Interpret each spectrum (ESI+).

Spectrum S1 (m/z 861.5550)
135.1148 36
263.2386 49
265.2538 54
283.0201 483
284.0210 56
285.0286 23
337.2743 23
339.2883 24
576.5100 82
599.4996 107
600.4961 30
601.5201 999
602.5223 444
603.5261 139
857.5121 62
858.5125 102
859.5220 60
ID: C45H82O13P+; most likely C45H81O13P as [M+H]+. No structure assigned. Retention 6.5 min.
Annotated peaks: m/z 601.5201 C39H69O4+; m/z 599.4996 C39H67O4+; m/z 283.0201 C8H12O9P+; m/z 265.2538 C18H33O+

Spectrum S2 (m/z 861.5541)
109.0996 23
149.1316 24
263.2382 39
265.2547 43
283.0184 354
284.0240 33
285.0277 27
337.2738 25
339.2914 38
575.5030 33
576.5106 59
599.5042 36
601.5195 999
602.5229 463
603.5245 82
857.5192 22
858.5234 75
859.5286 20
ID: C45H82O13P+; most likely C45H81O13P as [M+H]+. No structure assigned. Retention 6.9 min.
Annotated peaks: m/z 601.5195 C39H69O4+

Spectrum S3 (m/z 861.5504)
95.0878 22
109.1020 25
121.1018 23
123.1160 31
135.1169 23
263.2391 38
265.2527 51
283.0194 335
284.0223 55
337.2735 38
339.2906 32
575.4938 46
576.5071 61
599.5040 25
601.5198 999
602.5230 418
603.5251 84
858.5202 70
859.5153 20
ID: C45H82O13P+; most likely C45H81O13P as [M+H]+. No structure assigned. Retention 6.9 min.
Annotated peaks: m/z 601.5198 C39H69O4+; m/z 265.2527 C18H33O+

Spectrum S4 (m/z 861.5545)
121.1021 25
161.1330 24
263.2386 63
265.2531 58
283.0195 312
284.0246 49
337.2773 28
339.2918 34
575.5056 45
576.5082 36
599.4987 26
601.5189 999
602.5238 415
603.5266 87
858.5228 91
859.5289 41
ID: C45H82O13P+; most likely C45H81O13P as [M+H]+. No structure assigned. Retention 7.0 min.
Annotated peaks: m/z 601.5189 C39H69O4+; m/z 575.5056 C37H67O4+; m/z 283.0195 C8H12O9P+; m/z 265.2531 C18H33O+

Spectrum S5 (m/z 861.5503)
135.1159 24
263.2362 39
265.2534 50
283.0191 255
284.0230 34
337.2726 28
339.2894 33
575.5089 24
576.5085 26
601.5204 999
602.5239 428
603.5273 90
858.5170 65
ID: C45H82O13P+; most likely C45H81O13P as [M+H]+. No structure assigned. Retention 7.3 min.
Annotated peaks: m/z 601.5204 C39H69O4+; m/z 265.2534 C18H33O+

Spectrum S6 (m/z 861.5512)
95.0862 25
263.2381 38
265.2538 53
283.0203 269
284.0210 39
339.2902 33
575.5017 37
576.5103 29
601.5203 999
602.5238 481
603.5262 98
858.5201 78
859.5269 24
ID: C45H82O13P+; most likely C45H81O13P as [M+H]+. No structure assigned. Retention 7.3 min.
Annotated peaks: m/z 601.5203 C39H69O4+; m/z 283.0203 C8H12O9P+; m/z 265.2538 C18H33O+

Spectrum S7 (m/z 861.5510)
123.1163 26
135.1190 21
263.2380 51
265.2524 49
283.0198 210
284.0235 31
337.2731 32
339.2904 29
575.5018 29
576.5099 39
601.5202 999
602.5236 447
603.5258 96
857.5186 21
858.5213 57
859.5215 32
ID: C45H82O13P+; most likely C45H81O13P as [M+H]+. No structure assigned. Retention 7.4 min.
Annotated peaks: m/z 601.5202 C39H69O4+; m/z 283.0198 C8H12O9P+; m/z 265.2524 C18H33O+; m/z 263.2380 C18H31O+

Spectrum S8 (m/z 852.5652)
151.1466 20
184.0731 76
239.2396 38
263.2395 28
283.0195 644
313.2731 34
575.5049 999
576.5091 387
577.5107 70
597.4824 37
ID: Best ion formula, uncertain: C43H83NO13P+. Retention 7.5 min.
Annotated peaks: m/z 575.5049 C37H67O4+; m/z 283.0195 C8H12O9P+

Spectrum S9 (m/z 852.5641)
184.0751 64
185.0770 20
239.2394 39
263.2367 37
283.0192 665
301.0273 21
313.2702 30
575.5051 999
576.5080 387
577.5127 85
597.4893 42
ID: Best ion formula, uncertain: C43H83NO13P+. Retention 7.6 min.
Annotated peaks: m/z 575.5051 C37H67O4+

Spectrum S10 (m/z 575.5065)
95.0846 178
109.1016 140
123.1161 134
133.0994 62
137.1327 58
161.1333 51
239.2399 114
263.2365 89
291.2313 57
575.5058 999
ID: Best ion formula, uncertain: C37H67O4+. Retention 7.6 min.
Annotated peaks: m/z 575.5058 precursor; m/z 291.2313 C19H31O2+; m/z 263.2365 C18H31O+; m/z 161.1333 C12H17+; m/z 137.1327 C10H17+; m/z 123.1161 C9H15+; m/z 109.1016 C8H13+; m/z 95.0846 C7H11+

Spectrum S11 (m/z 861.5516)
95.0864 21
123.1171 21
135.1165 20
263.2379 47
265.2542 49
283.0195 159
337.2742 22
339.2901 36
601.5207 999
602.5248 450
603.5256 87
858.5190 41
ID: C45H82O13P+; most likely C45H81O13P as [M+H]+. No structure assigned. Retention 7.9 min.
Annotated peaks: m/z 601.5207 C39H69O4+; m/z 283.0195 C8H12O9P+; m/z 263.2379 C18H31O+

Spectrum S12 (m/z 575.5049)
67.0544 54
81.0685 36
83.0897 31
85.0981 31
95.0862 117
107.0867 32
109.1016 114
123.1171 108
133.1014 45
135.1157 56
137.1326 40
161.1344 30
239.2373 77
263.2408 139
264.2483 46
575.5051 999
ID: Best ion formula, uncertain: C37H67O4+. Retention 8.2 min.
Annotated peaks: m/z 575.5051 precursor; m/z 239.2373 C16H31O+; m/z 137.1326 C10H17+; m/z 133.1014 C10H13+; m/z 123.1171 C9H15+; m/z 109.1016 C8H13+; m/z 95.0862 C7H11+; m/z 67.0544 C5H7+

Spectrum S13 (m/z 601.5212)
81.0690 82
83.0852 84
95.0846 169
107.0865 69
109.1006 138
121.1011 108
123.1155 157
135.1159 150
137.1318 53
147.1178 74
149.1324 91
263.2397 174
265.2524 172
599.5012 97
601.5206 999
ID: Best ion formula, uncertain: C39H69O4+. Retention 8.3 min.
Annotated peaks: m/z 601.5206 precursor; m/z 265.2524 C18H33O+; m/z 149.1324 C11H17+; m/z 137.1318 C10H17+; m/z 135.1159 C10H15+; m/z 121.1011 C9H13+; m/z 109.1006 C8H13+; m/z 95.0846 C7H11+; m/z 83.0852 C6H11+; m/z 81.0690 C6H9+

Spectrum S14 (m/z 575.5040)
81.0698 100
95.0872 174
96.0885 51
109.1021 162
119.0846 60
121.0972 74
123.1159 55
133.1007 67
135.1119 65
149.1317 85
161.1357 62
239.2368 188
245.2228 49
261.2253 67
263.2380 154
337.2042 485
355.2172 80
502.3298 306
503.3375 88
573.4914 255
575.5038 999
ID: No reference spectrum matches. Formula: undetermined. Low-mass fragments fit 149.1317 C11H17+, 135.1119 C5H15N2O2+, 133.1007 C10H13+, 123.1159 C9H15+, 121.0972 C4H13N2O2+, 119.0846 C9H11+, 81.0698 C6H9+. Retention 8.4 min.

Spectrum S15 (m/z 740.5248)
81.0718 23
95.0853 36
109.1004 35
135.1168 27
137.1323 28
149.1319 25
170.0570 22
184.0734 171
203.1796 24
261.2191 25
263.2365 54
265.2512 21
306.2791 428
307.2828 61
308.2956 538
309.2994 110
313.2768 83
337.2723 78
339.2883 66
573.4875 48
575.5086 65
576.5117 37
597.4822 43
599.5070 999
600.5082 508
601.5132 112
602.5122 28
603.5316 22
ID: The ion is C41H75NO8P+. Likely class: Glycerophospholipids. Retention 9.0 min.
Annotated peaks: m/z 600.5082 C35H71NO4P+; m/z 573.4875 C37H65O4+; m/z 339.2883 C21H39O3+; m/z 337.2723 C21H37O3+; m/z 308.2956 C20H38NO+; m/z 306.2791 C20H36NO+; m/z 263.2365 C18H31O+

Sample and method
Acquired on: maXis
Run type: blank
Method: C18 RP-UHPLC positive maXis
Study: GFOP - Food - Plate16 fruit/veg
Tags: Global FoodOmics, GFOP, food, fruit, vegetable, metabolome
MassIVE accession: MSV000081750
